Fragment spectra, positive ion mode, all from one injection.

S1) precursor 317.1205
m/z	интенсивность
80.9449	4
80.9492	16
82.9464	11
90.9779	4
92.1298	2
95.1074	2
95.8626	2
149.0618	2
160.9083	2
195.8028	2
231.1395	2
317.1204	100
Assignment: Tentative composition C18H19O5+. The selected precursor is its M+2 isotope peak. RT = 435 s

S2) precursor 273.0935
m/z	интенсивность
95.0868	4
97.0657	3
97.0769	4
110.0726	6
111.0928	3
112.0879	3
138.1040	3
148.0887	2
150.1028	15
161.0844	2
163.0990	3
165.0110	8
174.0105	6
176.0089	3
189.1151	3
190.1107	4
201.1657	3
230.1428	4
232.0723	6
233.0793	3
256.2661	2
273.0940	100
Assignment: No confident match or formula. RT = 435 s

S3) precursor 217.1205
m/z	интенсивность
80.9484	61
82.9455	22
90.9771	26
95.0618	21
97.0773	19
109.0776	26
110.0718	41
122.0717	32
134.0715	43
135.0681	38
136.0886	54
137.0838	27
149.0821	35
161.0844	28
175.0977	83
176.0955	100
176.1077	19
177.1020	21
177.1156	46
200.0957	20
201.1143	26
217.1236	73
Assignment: Losses from the precursor: NH3 to 200.0957. Low-mass fragments fit 134.0715 C7H8N3+, 122.0717 C6H8N3+, 110.0718 C5H8N3+. Commonly read as 110.0718 (histidine immonium), though other structures fit. RT = 437 s

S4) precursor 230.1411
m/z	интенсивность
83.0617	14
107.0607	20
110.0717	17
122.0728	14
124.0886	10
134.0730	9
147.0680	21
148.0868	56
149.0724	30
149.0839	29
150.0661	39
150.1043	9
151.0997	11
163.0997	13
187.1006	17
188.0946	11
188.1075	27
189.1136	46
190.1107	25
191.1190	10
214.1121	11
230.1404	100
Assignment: Losses from the precursor: C3H6 to 188.0946. Low-mass fragments fit 110.0717 C5H8N3+, 107.0607 C6H7N2+. Commonly read as 110.0717 (histidine immonium), though other structures fit. RT = 437 s

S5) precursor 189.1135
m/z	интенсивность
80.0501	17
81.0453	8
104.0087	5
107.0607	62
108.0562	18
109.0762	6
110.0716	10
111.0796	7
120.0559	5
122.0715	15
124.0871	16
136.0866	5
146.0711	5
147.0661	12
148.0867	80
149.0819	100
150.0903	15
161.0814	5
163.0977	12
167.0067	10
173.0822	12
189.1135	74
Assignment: Losses from the precursor: C3H6 to 147.0661. Tentative composition C10H13N4+. Confidence 0.88. RT = 437 s

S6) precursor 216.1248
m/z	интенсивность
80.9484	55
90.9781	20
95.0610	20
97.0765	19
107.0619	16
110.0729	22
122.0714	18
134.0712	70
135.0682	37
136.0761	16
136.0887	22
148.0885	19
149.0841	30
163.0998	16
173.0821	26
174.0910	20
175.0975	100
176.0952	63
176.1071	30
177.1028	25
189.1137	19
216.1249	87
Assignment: Losses from the precursor: HCN to 189.1137. Tentative composition C11H14N5+. This spectrum alone may not be enough to confirm it. RT = 438 s

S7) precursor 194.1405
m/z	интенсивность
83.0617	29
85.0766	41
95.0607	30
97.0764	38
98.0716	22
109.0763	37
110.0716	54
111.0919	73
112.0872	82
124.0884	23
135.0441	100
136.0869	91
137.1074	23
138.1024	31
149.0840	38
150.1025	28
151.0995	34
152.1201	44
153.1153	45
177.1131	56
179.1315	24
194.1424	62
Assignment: Losses from the precursor: C2H7N to 149.0840. Ion formula C9H16N5+; adduct and structure open. RT = 438 s

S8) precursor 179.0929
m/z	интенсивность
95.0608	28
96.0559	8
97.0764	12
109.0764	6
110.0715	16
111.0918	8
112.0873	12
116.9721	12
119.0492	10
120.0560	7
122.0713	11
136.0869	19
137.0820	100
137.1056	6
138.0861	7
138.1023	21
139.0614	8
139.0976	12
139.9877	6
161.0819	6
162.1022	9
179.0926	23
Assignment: Losses from the precursor: C2H2O to 137.0820, HNCO to 136.0869. Ion C8H11N4O+, likely [M+H]+ of C8H10N4O; structure open. Confidence 0.83. RT = 439 s

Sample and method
Acquired on: Q Exactive
Study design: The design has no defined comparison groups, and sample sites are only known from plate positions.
Method: Q Exactive, data-dependent MS/MS
Run type: blank
Title: Wide MS Course Human Habitat Group 1
